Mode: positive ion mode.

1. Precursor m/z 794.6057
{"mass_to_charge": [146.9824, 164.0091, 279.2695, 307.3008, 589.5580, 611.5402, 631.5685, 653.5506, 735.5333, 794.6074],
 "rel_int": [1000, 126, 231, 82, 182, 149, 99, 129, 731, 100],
 "ann": ["C2H5NaO4P+", "C2H8NNaO4P+", "C19H35O+", "C21H39O+", "C39H73O3+", "", "C41H75O4+", "", "C41H77NaO7P+ loss of C3H9N", "C44H86NNaO7P+ precursor"]}
Result: A weak lead: PC O-36:2, C44H86NO7P, [M+Na]+. Estimated probability 0.64. tR 22.8 min.

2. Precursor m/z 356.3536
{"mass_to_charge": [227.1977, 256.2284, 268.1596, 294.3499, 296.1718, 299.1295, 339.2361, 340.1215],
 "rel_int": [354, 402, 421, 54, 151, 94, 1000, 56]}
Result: C22H46NO2+; most likely C22H45NO2 as [M+H]+. No structure assigned. Some main peaks are unassigned, so the spectrum may be mixed. tR 22.9 min.

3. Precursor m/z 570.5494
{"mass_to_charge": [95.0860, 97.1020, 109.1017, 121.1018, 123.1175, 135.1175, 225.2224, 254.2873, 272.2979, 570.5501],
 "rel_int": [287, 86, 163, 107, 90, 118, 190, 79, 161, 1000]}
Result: Low-mass fragments fit 135.1175 C10H15+, 123.1175 C9H15+, 121.1018 C9H13+, 109.1017 C8H13+, 97.1020 C7H13+, 95.0860 C7H11+. Candidate ion formulas, none certain: C35H72NO4+ (78% of fragment height). tR 22.8 min.

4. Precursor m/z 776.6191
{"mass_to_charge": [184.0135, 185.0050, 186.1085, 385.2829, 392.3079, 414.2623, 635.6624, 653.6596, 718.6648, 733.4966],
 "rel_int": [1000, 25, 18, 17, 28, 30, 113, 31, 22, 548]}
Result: A weak lead: PC 35:0, C43H86NO8P, [M+H]+. This scan alone may not settle the call. Estimated probability 0.66. tR 22.8 min.

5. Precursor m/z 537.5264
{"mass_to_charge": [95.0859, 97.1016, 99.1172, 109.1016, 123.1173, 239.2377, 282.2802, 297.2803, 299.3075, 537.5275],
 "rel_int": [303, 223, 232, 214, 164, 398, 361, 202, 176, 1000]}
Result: Low-mass fragments fit 123.1173 C9H15+, 109.1016 C8H13+, 99.1172 C7H15+, 97.1016 C7H13+, 95.0859 C7H11+. tR 22.7 min.

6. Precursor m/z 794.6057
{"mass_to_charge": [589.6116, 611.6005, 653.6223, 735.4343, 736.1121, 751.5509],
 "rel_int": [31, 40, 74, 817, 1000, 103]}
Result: Ion formula C44H86NNaO7P+; adduct and structure open. This scan alone may not settle the call. Some main peaks are unassigned, so the spectrum may be mixed. tR 22.8 min.

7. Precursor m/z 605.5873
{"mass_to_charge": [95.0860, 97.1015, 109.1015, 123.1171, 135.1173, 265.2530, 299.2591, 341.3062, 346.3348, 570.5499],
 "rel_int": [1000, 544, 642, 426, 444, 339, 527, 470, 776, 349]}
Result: Reads as inorganic or metal-containing ion. This scan alone may not settle the call. Estimated probability 0.78. tR 22.8 min.

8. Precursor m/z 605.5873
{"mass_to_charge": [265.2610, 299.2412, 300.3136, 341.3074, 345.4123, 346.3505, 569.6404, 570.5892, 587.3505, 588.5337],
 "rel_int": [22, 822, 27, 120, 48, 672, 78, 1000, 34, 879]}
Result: Reads as inorganic or metal-containing ion. Estimated probability 0.80. tR 22.8 min.

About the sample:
Organism or sample type: Homo sapiens
Acquired on: LTQ Orbitrap Velos
Preparation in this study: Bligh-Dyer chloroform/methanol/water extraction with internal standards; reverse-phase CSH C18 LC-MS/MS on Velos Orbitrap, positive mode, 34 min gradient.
Treatment: viral protein orf9c plasmid
Strain: HEK293T
Material: cells
Time: 48 h
Data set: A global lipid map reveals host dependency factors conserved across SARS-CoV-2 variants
